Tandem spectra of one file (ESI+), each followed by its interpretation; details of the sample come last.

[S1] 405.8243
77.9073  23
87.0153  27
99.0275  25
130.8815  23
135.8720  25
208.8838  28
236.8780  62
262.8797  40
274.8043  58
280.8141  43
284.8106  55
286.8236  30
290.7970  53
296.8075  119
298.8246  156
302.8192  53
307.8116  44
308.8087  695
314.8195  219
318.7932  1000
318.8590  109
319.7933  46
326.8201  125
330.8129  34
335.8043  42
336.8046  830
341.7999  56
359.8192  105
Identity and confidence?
Reads as inorganic or metal-containing ion. Retention time: 165 s.

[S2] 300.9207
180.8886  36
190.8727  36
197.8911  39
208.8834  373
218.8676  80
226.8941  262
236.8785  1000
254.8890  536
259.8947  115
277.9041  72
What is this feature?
Reads as inorganic or metal-containing ion. Retention time: 167 s.

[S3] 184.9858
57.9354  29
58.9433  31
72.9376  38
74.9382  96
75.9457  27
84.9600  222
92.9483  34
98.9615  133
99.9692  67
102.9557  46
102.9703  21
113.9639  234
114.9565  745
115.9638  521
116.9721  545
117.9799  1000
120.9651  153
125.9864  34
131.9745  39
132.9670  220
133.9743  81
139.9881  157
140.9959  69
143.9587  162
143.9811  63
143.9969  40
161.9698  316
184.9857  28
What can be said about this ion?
Reads as inorganic or metal-containing ion. Retention time: 170 s.

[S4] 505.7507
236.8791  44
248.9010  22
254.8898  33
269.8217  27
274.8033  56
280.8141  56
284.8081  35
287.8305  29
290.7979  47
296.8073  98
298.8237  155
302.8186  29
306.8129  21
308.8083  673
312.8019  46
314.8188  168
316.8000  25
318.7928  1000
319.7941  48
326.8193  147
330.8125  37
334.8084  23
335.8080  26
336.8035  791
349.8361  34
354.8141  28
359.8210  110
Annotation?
Reads as inorganic or metal-containing ion. Retention time: 166 s.

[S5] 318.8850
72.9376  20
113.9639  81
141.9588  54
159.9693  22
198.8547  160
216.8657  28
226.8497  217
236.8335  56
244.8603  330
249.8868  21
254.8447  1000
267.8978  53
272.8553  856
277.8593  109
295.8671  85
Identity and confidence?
Reads as inorganic or metal-containing ion. Retention time: 170 s.

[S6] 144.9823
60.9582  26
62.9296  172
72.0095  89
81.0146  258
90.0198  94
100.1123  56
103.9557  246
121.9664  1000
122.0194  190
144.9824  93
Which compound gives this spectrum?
Reads as inorganic or metal-containing ion. This scan alone may not settle the call. Retention time: 169 s.

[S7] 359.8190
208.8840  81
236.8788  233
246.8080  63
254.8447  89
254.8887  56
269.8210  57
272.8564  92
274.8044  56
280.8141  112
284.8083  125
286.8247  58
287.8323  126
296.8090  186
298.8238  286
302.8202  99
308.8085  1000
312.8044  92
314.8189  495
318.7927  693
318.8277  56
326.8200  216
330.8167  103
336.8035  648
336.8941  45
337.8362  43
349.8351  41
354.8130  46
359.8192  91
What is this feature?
Reads as inorganic or metal-containing ion. Retention time: 167 s.

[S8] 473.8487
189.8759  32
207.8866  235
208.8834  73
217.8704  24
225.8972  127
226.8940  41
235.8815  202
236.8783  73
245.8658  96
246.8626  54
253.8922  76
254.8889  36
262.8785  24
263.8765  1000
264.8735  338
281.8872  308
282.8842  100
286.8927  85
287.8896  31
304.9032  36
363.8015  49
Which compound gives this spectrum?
Reads as inorganic or metal-containing ion. Retention time: 164 s.

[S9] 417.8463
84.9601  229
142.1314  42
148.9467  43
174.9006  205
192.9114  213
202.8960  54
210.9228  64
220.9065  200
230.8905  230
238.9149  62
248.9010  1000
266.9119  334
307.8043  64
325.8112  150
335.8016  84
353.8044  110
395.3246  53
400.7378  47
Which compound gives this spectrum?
Reads as inorganic or metal-containing ion. Retention time: 168 s.

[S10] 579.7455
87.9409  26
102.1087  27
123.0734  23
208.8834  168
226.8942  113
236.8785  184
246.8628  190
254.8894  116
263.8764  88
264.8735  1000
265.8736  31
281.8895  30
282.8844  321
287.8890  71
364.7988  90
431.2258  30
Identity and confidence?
Reads as inorganic or metal-containing ion. Retention time: 167 s.

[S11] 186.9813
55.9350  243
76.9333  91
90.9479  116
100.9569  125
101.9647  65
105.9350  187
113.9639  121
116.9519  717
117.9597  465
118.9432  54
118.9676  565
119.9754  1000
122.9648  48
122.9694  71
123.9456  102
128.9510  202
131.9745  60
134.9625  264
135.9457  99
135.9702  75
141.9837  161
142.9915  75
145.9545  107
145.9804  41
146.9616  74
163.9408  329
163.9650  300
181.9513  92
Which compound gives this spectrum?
Reads as inorganic or metal-containing ion. Retention time: 170 s.

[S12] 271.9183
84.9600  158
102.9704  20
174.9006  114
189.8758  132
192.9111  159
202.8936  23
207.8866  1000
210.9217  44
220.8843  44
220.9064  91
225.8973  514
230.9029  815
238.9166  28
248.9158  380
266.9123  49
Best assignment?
Reads as inorganic or metal-containing ion. Retention time: 163 s.

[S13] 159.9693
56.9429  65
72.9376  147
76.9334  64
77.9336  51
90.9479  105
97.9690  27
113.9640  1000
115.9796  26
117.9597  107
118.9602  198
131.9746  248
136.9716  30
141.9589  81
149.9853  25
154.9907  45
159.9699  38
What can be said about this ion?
Reads as inorganic or metal-containing ion. Retention time: 165 s.

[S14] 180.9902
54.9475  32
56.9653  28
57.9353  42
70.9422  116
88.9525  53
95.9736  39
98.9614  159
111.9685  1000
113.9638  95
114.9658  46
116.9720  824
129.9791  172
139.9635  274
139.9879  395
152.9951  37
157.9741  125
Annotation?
Reads as inorganic or metal-containing ion. Retention time: 169 s.

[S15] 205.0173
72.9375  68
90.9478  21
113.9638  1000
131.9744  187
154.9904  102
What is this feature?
Reads as inorganic or metal-containing ion. Retention time: 169 s.

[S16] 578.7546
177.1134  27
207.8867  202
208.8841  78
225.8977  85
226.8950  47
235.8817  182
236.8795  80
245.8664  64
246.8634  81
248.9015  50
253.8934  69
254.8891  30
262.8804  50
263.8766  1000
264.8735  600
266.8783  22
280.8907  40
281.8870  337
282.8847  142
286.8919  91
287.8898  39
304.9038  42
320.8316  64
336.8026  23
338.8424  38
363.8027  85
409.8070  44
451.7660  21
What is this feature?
Reads as inorganic or metal-containing ion. Retention time: 164 s.

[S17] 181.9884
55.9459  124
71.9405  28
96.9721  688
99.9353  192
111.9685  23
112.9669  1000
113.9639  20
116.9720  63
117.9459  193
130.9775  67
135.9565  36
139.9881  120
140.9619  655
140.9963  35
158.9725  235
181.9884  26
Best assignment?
Reads as inorganic or metal-containing ion. Retention time: 164 s.

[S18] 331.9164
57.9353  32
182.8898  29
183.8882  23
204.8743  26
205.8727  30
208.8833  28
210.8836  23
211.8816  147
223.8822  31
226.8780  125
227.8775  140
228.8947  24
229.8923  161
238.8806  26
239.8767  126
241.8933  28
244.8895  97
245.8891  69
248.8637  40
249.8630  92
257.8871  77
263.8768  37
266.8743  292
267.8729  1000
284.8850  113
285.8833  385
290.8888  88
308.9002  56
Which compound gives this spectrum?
Reads as inorganic or metal-containing ion. Retention time: 169 s.

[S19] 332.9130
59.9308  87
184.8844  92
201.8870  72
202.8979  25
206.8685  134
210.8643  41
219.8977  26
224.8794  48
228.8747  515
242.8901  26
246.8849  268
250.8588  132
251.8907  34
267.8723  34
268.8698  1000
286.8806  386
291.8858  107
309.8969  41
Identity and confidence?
Reads as inorganic or metal-containing ion. Retention time: 163 s.

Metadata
MS platform: Q Exactive
Sample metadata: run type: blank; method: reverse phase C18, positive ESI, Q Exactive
Title: Burger ingredients common human diet
Keywords: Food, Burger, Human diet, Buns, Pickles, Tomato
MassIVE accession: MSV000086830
